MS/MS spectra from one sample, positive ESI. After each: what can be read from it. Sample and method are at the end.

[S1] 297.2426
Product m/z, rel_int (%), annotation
57.0716, 14, 
67.0564, 84, 
69.0703, 16, C5H9+
77.0413, 20, 
79.0547, 73, C6H7+
81.0712, 74, C6H9+
83.0490, 13, C5H7O+
83.0843, 11, C6H11+
85.0649, 20, C5H9O+
91.0554, 45, C7H7+
93.0715, 100, 
95.0868, 79, C7H11+
96.0902, 18, 
105.0710, 22, C8H9+
107.0851, 66, C8H11+
109.1016, 32, C8H13+
119.0879, 24, 
121.1008, 52, C9H13+
123.1167, 13, C9H15+
131.0848, 36, C10H11+
135.0771, 22, 
135.1188, 17, 
145.1008, 19, C11H13+
149.0984, 48, 
159.1192, 12, 
163.1105, 24, C11H15O+
163.1504, 26, 
167.1044, 13, 
173.1319, 15, 
181.1242, 13, 
219.2083, 17, 
243.2092, 21, C18H27+
248.9877, 11, 
261.2191, 23, C18H29O+
280.2352, 54, 
281.0485, 18, 
Assignment: Ion formula C18H33O3+; adduct and structure open. (p = 0.99). RT = 6.7 min

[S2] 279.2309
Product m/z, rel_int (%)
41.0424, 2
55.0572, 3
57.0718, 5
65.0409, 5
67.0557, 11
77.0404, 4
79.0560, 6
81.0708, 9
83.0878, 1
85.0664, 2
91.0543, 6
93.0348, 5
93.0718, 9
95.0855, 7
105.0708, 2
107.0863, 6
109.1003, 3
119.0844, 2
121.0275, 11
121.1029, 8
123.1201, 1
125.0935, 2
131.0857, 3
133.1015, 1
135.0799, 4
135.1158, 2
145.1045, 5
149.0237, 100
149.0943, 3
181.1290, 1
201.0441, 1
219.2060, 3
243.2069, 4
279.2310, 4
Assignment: Ion formula C18H31O2+; adduct and structure open. This ion alone may not settle the call. Some main peaks are unassigned, so the spectrum may be mixed. RT = 6.7 min

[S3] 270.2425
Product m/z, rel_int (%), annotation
55.0585, 31, 
57.0369, 38, 
57.0711, 17, C4H9+
67.0550, 66, C5H7+
68.0600, 33, 
77.0394, 17, C6H5+
79.0581, 21, 
80.0608, 21, 
81.0711, 100, C6H9+
82.0745, 57, 
83.0596, 28, 
83.0840, 47, C6H11+
91.0550, 44, C7H7+
92.0592, 28, 
93.0712, 52, C7H9+
94.0734, 22, 
95.0869, 97, C7H11+
96.0869, 19, 
97.1011, 27, C7H13+
107.0862, 50, C8H11+
108.0900, 24, 
109.1036, 34, 
110.1042, 26, 
121.1011, 49, C9H13+
123.1206, 32, 
124.1176, 32, 
127.0739, 33, C7H11O2+
128.0811, 17, 
128.1131, 17, 
131.0862, 31, C10H11+
133.0981, 40, 
136.1242, 22, 
151.1494, 19, C11H19+
168.1460, 22, 
235.2060, 24, C16H27O+
252.2025, 79, 
Assignment: Tentative composition C16H32NO2+. (p = 0.83). RT = 6.7 min

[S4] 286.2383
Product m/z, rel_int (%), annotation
41.0413, 6, 
55.0219, 12, 
57.0350, 8, 
57.0716, 26, 
67.0571, 22, 
67.0630, 5, 
79.0532, 22, C6H7+
81.0713, 32, C6H9+
81.0761, 6, 
83.0532, 3, 
83.0847, 6, C6H11+
85.0681, 3, 
91.0570, 10, 
93.0668, 3, 
95.0869, 31, C7H11+
97.0661, 5, C6H9O+
105.0762, 10, 
109.1029, 33, 
113.0962, 21, C7H13O+
127.0777, 8, 
205.1952, 14, C15H25+
251.2027, 100, C16H27O2+
268.2625, 22, 
Assignment: Tentative composition C16H32NO3+. (p = 0.79). RT = 6.7 min

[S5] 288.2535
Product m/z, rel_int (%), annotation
41.0401, 9, 
43.0577, 3, 
55.0580, 47, 
57.0757, 16, 
67.0552, 52, C5H7+
69.0721, 49, 
71.0484, 4, 
77.0440, 4, 
79.0521, 17, 
81.0707, 44, C6H9+
83.0853, 36, C6H11+
91.0535, 34, C7H7+
93.0695, 25, C7H9+
95.0847, 64, C7H11+
97.1016, 39, C7H13+
105.0689, 41, C8H9+
107.0830, 17, 
109.0998, 59, C8H13+
111.1197, 30, 
119.0868, 77, C9H11+
121.1078, 31, 
123.1169, 26, C9H15+
131.0813, 22, 
133.1024, 54, C10H13+
135.1155, 16, C10H15+
137.1296, 28, 
147.1171, 62, C11H15+
161.1339, 51, 
175.1495, 31, C13H19+
179.1443, 13, 
193.1900, 7, 
217.1974, 100, 
235.2000, 22, 
235.2119, 7, 
253.2270, 15, 
Assignment: Ion formula C16H34NO3+; adduct and structure open. (p = 0.98). RT = 6.8 min

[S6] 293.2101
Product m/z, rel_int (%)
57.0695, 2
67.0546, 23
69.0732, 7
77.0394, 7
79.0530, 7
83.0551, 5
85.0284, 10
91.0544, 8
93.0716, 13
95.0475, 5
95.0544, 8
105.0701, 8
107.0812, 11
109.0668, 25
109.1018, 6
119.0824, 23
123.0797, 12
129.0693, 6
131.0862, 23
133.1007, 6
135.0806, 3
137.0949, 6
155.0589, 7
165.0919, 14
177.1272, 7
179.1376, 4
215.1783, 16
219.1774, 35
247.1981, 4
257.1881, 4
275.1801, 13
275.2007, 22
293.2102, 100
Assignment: Ion formula C16H30NaO3+; adduct and structure open. This ion alone may not settle the call. RT = 6.8 min

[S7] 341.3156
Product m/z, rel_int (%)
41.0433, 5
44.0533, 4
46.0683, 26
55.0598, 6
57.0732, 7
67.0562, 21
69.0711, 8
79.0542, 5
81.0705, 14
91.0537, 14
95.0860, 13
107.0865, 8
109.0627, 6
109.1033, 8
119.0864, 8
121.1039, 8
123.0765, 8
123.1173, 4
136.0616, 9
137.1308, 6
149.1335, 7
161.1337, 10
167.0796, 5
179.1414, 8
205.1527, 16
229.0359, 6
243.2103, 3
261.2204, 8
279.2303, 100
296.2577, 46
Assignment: Tentative composition C20H41N2O2+. A better scan would help confirm this. Some main peaks are unassigned, so the spectrum may be mixed. RT = 6.8 min

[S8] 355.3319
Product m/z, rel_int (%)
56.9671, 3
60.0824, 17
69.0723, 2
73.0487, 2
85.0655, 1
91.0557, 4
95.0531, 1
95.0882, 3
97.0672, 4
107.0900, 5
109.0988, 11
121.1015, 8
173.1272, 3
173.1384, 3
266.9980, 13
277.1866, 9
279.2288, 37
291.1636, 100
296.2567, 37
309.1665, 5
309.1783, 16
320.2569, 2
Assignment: Tentative composition C21H43N2O2+. A better scan would help confirm this. Some main peaks are unassigned, so the spectrum may be mixed. RT = 6.8 min

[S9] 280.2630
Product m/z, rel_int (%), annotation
41.0428, 15, 
55.0560, 54, 
57.0714, 10, C4H9+
67.0549, 75, C5H7+
69.0704, 55, C5H9+
77.0390, 14, C6H5+
79.0552, 35, C6H7+
81.0699, 100, C6H9+
83.0839, 43, 
91.0540, 41, C7H7+
93.0692, 45, C7H9+
95.0850, 98, C7H11+
97.0659, 12, C6H9O+
97.1001, 25, C7H13+
100.0756, 10, C5H10NO+
105.0694, 26, C8H9+
107.0838, 30, 
109.1001, 39, C8H13+
111.0812, 12, C7H11O+
111.1165, 9, C8H15+
119.0840, 24, C9H11+
121.0990, 19, 
123.0769, 9, 
123.1152, 15, 
133.1007, 25, C10H13+
135.1149, 13, 
137.1322, 9, C10H17+
147.1169, 14, C11H15+
149.0228, 12, 
149.1303, 10, 
150.0238, 11, 
161.1311, 11, 
189.1627, 8, 
245.2229, 29, 
263.2336, 24, 
280.2599, 25, 
Assignment: Tentative composition C18H34NO+. (p = 0.80). RT = 6.8 min

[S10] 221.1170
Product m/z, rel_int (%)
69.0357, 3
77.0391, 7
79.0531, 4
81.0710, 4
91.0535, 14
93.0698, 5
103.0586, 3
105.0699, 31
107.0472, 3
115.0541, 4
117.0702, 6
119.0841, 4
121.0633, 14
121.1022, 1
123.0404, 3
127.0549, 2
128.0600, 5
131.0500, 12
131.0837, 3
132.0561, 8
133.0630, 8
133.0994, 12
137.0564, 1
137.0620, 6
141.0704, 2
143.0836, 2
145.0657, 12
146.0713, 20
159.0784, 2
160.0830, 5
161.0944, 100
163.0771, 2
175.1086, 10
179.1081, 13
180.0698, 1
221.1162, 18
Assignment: Ion formula C13H17O3+; adduct and structure open. RT = 6.8 min

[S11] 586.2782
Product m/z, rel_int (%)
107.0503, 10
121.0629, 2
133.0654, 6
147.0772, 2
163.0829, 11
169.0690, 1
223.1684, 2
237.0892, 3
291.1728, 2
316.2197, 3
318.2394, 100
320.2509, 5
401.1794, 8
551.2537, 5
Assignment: Tentative composition C35H40NO7+. A better scan would help confirm this. RT = 6.8 min

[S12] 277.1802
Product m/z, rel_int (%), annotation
57.0705, 39, C4H9+
77.0378, 9, C6H5+
79.0550, 12, C6H7+
91.0541, 13, C7H7+
93.0701, 23, C7H9+
95.0863, 9, C7H11+
105.0701, 30, C8H9+
107.0502, 9, C7H7O+
107.0851, 14, C8H11+
109.0644, 19, C7H9O+
115.0536, 12, C9H7+
116.0602, 8, 
117.0715, 17, 
119.0862, 20, C9H11+
121.0994, 35, 
129.0674, 26, 
131.0847, 55, C10H11+
133.1026, 12, C10H13+
145.0997, 8, C11H13+
147.0855, 25, 
151.0717, 8, 
158.1091, 11, 
159.0806, 40, C11H11O+
159.1115, 10, 
159.1204, 23, 
161.0945, 68, 
175.1061, 24, 
177.0916, 22, C11H13O2+
179.0881, 9, 
179.1047, 52, 
183.1136, 39, 
217.1572, 30, C15H21O+
219.1393, 27, C14H19O2+
221.1156, 100, C13H17O3+
235.1657, 96, 
277.1794, 77, C17H25O3+ (precursor)
Assignment: C17H25O3+; most likely C17H24O3 as [M+H]+. No structure assigned. (p = 0.84). RT = 6.8 min

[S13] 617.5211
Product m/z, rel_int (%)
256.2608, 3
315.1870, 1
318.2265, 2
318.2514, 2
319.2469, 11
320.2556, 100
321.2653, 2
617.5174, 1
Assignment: Tentative composition C36H70N2NaO4+. (p = 0.68). RT = 6.8 min

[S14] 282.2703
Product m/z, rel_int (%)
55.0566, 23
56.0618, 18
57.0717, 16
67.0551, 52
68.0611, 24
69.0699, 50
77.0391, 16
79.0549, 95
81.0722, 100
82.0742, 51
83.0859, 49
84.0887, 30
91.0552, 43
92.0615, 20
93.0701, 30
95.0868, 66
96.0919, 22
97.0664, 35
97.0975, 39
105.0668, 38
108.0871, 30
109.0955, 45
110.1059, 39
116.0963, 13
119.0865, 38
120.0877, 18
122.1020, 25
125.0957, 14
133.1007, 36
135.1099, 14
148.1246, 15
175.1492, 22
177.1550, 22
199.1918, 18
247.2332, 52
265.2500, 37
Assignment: Tentative composition C18H34NO+. What was isolated is the M+2 isotope of that ion. RT = 6.8 min

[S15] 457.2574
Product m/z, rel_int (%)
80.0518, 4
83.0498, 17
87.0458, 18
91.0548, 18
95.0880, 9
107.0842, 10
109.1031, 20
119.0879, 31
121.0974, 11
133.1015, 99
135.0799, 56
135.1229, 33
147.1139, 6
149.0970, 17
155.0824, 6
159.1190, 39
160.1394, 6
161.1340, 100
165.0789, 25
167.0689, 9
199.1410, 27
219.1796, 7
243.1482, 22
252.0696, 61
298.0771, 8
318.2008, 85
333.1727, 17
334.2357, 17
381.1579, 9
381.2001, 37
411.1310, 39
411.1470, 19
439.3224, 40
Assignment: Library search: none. No confident formula. Small ions: 149.0970 C10H13O+, 133.1015 C10H13+, 91.0548 C7H7+. RT = 6.8 min

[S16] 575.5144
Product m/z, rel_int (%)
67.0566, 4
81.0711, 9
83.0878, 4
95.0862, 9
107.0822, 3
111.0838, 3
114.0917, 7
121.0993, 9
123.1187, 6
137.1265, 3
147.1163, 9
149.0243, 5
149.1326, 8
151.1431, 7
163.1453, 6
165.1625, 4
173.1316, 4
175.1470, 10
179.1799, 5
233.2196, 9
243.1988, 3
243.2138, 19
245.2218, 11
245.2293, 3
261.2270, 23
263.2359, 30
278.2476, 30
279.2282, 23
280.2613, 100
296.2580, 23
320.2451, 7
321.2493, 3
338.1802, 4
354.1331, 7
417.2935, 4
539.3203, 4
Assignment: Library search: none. No confident formula. Small ions: 149.1326 C11H17+, 95.0862 C7H11+, 81.0711 C6H9+. RT = 6.8 min

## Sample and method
Source given for the study: unidentified soil organisms
Instrument: TripleTOF 5600
Method: positive mode, TripleTOF 5600
Material: soil
Study: Nitrogen deposition soil samples
Keywords: untargeted soil metabolomics
MassIVE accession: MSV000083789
